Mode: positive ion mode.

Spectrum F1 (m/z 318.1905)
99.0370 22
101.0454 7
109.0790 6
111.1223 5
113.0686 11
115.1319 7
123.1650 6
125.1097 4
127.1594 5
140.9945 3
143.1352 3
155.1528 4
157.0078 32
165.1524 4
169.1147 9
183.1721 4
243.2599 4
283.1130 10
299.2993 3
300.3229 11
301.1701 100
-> Ion formula probably C15H28NO6+. This scan alone may not settle the call. Much of the strong signal is not assigned to this ion. RT = 214 s

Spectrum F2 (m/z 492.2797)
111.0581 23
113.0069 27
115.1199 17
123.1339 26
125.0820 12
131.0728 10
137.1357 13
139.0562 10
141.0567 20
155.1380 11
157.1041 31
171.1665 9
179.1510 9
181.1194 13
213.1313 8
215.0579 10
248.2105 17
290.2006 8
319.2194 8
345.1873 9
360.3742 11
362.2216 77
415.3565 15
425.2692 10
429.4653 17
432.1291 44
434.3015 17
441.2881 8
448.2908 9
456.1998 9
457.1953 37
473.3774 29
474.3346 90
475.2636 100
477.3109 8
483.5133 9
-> Composition C23H42NO10+; not identified further. This scan alone may not settle the call. Much of the strong signal is not assigned to this ion. RT = 215 s

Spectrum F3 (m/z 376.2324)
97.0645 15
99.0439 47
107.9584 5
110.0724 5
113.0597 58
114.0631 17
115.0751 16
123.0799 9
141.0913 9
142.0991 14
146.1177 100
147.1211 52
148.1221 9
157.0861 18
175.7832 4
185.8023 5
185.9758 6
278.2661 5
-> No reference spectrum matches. No confident formula. Low-mass fragments fit 157.0861 C8H13O3+, 146.1177 C7H16NO2+, 141.0913 C8H13O2+, 115.0751 C6H11O2+, 113.0597 C6H9O2+, 99.0439 C5H7O2+. RT = 208 s

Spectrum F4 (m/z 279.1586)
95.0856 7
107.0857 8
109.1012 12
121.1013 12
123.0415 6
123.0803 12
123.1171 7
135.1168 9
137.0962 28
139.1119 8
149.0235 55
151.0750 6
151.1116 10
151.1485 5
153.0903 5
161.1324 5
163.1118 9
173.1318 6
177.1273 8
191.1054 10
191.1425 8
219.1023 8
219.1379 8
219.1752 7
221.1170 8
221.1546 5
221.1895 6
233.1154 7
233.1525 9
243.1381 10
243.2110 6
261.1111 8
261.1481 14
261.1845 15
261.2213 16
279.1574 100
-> Composition C16H23O4+; not identified further. This scan alone may not settle the call. RT = 211 s.
Peaks: m/z 95.0856 C7H11+ | m/z 107.0857 C8H11+ | m/z 109.1012 C8H13+ | m/z 121.1013 C9H13+ | m/z 123.0803 C8H11O+ | m/z 123.1171 C9H15+ | m/z 135.1168 C10H15+ | m/z 137.0962 C9H13O+ | m/z 139.1119 C9H15O+ | m/z 149.0235 C8H5O3+ | m/z 151.0750 C9H11O2+ | m/z 151.1116 C10H15O+ | m/z 151.1485 C11H19+ | m/z 153.0903 C9H13O2+ | m/z 161.1324 C12H17+ | m/z 163.1118 C11H15O+ | m/z 173.1318 C13H17+ | m/z 177.1273 C12H17O+ | m/z 191.1425 C13H19O+ | m/z 219.1023 C13H15O3+ | m/z 219.1379 C14H19O2+ | m/z 221.1170 C13H17O3+ | m/z 233.1525 C15H21O2+ | m/z 243.1381 C16H19O2+ | m/z 261.1481 C16H21O3+ | m/z 279.1574 C16H23O4+ (precursor)

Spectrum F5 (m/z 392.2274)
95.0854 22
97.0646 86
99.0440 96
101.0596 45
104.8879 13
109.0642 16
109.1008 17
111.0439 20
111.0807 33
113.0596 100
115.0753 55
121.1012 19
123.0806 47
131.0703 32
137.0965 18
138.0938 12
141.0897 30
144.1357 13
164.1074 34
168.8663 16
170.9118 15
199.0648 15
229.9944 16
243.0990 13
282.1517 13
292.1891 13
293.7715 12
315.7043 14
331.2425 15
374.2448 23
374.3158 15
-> Ion formula probably C18H34NO8+. RT = 216 s.
Peaks: m/z 95.0854 C7H11+ | m/z 97.0646 C6H9O+ | m/z 99.0440 C5H7O2+ | m/z 101.0596 C5H9O2+ | m/z 109.0642 C7H9O+ | m/z 109.1008 C8H13+ | m/z 111.0439 C6H7O2+ | m/z 111.0807 C7H11O+ | m/z 113.0596 C6H9O2+ | m/z 115.0753 C6H11O2+ | m/z 121.1012 C9H13+ | m/z 123.0806 C8H11O+ | m/z 131.0703 C6H11O3+ | m/z 137.0965 C9H13O+ | m/z 164.1074 C10H14NO+

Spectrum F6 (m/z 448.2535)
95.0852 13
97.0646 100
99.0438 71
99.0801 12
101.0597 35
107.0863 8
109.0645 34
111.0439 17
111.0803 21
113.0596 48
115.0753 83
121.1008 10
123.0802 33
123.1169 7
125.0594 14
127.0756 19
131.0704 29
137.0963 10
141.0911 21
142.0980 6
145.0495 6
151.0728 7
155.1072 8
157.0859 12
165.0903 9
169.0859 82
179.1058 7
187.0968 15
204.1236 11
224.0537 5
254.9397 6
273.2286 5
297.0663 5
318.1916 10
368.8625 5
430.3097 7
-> Ion formula probably C21H38NO9+. RT = 214 s.
Peaks: m/z 95.0852 C7H11+ | m/z 97.0646 C6H9O+ | m/z 99.0438 C5H7O2+ | m/z 99.0801 C6H11O+ | m/z 101.0597 C5H9O2+ | m/z 107.0863 C8H11+ | m/z 109.0645 C7H9O+ | m/z 111.0439 C6H7O2+ | m/z 111.0803 C7H11O+ | m/z 113.0596 C6H9O2+ | m/z 115.0753 C6H11O2+ | m/z 121.1008 C9H13+ | m/z 123.0802 C8H11O+ | m/z 123.1169 C9H15+ | m/z 125.0594 C7H9O2+ | m/z 127.0756 C7H11O2+ | m/z 131.0704 C6H11O3+ | m/z 137.0963 C9H13O+ | m/z 141.0911 C8H13O2+ | m/z 145.0495 C6H9O4+ | m/z 155.1072 C9H15O2+ | m/z 157.0859 C8H13O3+ | m/z 165.0903 C10H13O2+ | m/z 169.0859 C9H13O3+ | m/z 179.1058 C11H15O2+ | m/z 187.0968 C9H15O4+ | m/z 204.1236 C9H18NO4+ | m/z 318.1916 C15H28NO6+

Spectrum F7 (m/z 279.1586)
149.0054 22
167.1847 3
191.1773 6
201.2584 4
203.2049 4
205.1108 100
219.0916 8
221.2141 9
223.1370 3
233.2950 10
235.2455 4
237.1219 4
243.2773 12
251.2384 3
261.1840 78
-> Composition C16H23O4+; not identified further. This scan alone may not settle the call. Much of the strong signal is not assigned to this ion. RT = 212 s

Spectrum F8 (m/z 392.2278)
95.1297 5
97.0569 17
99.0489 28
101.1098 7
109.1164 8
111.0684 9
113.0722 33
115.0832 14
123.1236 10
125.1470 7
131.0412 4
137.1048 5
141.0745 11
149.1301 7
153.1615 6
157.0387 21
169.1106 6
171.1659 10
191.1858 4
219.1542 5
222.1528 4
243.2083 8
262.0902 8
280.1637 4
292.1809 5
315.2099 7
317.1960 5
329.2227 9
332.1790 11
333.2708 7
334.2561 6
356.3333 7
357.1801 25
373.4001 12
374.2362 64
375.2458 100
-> Ion formula probably C18H34NO8+. This scan alone may not settle the call. Much of the strong signal is not assigned to this ion. RT = 206 s

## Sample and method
Species: Homo sapiens
MS platform: LTQ Orbitrap Velos
Material: hepatocarcinoma cell line cells
Method: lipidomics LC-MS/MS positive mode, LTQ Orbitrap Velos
Extract: chloroform/methanol lipid phase (MPLEx)
Time: 72 h
Treatment: mock infection (no virus)
Study: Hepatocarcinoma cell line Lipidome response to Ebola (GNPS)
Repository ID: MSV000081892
